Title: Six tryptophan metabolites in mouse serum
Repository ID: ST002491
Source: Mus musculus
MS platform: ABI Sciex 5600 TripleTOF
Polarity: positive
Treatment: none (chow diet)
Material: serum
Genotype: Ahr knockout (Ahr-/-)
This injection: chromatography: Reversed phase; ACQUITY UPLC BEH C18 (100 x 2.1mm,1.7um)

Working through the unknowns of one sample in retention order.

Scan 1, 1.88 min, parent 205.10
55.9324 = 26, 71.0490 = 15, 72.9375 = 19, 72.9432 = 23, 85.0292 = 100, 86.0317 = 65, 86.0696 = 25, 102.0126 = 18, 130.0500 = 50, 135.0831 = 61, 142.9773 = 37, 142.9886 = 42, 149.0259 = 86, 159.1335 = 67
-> Likely inorganic or metal-containing ion. A better scan would help confirm this.

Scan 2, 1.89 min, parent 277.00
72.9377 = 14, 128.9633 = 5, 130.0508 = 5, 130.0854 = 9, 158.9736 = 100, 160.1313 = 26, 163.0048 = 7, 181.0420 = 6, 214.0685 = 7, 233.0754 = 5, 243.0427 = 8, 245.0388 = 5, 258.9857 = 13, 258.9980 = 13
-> Likely inorganic or metal-containing ion. A better scan would help confirm this.

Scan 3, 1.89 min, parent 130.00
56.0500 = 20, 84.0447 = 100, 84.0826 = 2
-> Likely inorganic or metal-containing ion. A better scan would help confirm this.

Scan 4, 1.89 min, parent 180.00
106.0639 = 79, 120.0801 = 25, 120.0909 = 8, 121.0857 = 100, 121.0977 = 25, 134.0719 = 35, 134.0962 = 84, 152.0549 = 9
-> Likely inorganic or metal-containing ion. A better scan would help confirm this. The spectrum may be mixed.

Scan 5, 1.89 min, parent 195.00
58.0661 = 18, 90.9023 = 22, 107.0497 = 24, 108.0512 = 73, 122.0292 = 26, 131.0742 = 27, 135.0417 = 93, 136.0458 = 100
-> Likely inorganic or metal-containing ion. A better scan would help confirm this.

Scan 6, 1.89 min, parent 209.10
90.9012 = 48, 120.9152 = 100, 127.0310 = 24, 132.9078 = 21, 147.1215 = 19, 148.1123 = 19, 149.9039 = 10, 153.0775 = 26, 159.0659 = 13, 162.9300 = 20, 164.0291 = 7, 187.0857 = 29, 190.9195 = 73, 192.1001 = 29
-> Likely inorganic or metal-containing ion. A better scan would help confirm this.

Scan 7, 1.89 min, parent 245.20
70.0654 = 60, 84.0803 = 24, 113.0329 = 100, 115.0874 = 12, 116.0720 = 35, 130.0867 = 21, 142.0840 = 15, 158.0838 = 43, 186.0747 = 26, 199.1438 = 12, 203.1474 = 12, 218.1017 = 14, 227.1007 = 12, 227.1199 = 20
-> Likely inorganic or metal-containing ion. A better scan would help confirm this.

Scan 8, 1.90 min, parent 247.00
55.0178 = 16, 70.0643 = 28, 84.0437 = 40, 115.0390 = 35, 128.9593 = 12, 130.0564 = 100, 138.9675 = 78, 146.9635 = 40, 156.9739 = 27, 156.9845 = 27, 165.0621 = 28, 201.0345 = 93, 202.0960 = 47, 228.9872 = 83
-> Likely inorganic or metal-containing ion. A better scan would help confirm this.

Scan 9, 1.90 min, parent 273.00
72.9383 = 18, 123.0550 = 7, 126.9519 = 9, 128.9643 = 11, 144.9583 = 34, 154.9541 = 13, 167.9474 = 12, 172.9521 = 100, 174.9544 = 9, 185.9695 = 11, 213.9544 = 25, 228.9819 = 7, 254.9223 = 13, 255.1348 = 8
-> Likely inorganic or metal-containing ion.

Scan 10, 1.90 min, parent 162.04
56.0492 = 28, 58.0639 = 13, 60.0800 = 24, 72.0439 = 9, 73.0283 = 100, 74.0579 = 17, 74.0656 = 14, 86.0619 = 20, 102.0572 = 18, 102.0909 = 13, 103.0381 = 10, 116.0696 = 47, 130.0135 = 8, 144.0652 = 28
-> By mass alone: 73.0283 C3H5O2+, 56.0492 C3H6N+. No formula scored well. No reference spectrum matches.

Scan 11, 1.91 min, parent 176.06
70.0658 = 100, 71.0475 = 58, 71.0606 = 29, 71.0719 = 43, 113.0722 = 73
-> Likely inorganic or metal-containing ion. A better scan would help confirm this.

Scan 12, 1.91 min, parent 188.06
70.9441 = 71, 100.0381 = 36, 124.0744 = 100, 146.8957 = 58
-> Likely inorganic or metal-containing ion. A better scan would help confirm this.

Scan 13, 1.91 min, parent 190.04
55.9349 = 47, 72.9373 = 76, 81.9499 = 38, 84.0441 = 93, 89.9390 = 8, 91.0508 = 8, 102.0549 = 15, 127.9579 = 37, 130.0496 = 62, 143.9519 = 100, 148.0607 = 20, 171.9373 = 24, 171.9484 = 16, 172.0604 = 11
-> Likely inorganic or metal-containing ion.

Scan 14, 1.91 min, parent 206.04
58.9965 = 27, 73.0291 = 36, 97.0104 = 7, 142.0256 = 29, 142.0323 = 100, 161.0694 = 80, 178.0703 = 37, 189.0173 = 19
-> Likely inorganic or metal-containing ion. A better scan would help confirm this.

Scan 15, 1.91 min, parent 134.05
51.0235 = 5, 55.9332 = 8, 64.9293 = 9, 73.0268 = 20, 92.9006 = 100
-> Likely inorganic or metal-containing ion. A better scan would help confirm this.

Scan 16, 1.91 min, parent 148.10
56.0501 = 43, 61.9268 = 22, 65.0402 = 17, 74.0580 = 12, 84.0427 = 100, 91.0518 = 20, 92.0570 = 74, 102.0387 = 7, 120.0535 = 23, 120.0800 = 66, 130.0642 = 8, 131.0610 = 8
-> Likely inorganic or metal-containing ion. A better scan would help confirm this.

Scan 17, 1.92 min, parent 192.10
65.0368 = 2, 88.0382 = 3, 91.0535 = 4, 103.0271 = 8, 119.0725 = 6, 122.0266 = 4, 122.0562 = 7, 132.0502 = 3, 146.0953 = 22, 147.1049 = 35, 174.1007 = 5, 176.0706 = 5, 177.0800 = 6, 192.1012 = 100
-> Likely inorganic or metal-containing ion. A better scan would help confirm this.

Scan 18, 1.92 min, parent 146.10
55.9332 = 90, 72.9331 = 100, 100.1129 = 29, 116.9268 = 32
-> Likely inorganic or metal-containing ion. A better scan would help confirm this.

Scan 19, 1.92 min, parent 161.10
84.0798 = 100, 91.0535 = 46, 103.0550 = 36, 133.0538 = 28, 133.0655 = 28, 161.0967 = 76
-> Likely inorganic or metal-containing ion. A better scan would help confirm this.

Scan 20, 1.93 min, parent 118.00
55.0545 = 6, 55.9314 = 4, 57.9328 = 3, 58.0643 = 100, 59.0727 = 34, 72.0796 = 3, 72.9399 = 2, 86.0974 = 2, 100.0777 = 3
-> Likely inorganic or metal-containing ion. A better scan would help confirm this.

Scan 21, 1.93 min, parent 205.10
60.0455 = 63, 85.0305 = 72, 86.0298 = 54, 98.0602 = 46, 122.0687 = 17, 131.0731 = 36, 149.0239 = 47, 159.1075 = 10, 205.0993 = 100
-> Likely inorganic or metal-containing ion. A better scan would help confirm this.

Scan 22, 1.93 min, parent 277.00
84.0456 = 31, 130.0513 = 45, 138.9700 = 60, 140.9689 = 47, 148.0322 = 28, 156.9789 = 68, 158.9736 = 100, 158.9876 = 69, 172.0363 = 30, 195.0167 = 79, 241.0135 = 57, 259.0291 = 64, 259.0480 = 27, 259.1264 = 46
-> Likely inorganic or metal-containing ion. A better scan would help confirm this. The spectrum may be mixed.

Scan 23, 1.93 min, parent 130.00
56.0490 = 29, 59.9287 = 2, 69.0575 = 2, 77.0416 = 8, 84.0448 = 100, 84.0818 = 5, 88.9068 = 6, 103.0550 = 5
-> Likely inorganic or metal-containing ion. A better scan would help confirm this.

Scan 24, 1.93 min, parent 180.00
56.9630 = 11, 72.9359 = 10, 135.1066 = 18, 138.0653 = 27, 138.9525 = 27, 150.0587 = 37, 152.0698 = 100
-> Likely inorganic or metal-containing ion. A better scan would help confirm this.

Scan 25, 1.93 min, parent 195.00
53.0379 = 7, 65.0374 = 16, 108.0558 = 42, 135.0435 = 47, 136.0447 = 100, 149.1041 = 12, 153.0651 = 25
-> Likely inorganic or metal-containing ion. A better scan would help confirm this.

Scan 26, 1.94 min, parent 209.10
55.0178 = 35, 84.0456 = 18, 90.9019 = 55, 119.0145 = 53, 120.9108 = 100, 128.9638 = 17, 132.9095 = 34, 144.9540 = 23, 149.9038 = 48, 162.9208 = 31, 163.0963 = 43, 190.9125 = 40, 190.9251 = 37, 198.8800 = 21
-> Likely inorganic or metal-containing ion. A better scan would help confirm this.

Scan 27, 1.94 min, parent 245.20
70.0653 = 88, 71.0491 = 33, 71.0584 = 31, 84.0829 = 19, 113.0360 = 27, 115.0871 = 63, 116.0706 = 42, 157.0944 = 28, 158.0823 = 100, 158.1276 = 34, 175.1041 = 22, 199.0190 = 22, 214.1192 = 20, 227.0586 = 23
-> Likely inorganic or metal-containing ion. A better scan would help confirm this.

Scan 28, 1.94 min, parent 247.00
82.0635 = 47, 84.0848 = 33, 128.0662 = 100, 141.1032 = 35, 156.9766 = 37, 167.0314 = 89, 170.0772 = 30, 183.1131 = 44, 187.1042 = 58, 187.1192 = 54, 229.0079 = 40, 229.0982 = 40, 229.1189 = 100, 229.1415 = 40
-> Likely inorganic or metal-containing ion. A better scan would help confirm this.

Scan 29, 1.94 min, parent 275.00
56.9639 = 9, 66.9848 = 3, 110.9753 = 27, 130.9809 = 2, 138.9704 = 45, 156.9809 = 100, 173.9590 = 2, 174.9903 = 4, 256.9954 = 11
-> Likely inorganic or metal-containing ion.
